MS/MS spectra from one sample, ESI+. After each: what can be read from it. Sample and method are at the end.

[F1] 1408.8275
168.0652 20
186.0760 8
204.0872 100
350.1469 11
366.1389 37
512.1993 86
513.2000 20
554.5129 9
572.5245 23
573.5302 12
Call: Likely formula C66H122N2O29 ([M+H]+, ion C66H123N2O29+). The selected precursor is its M+1 isotope peak. Estimated probability 0.77. RT = 590 s

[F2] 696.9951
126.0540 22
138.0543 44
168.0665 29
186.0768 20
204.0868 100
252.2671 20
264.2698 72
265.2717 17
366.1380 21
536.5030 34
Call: Fragments with one fitting formula: 168.0665 C8H10NO3+. RT = 622 s

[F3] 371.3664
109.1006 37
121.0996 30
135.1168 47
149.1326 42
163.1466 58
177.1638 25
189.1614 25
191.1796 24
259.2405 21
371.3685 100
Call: The ion is C27H47+. RT = 808 s

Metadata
Source: Homo sapiens
Instrument: maXis
Study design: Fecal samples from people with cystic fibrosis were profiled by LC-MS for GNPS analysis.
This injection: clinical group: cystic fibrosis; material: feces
Data set: CF Fecal study
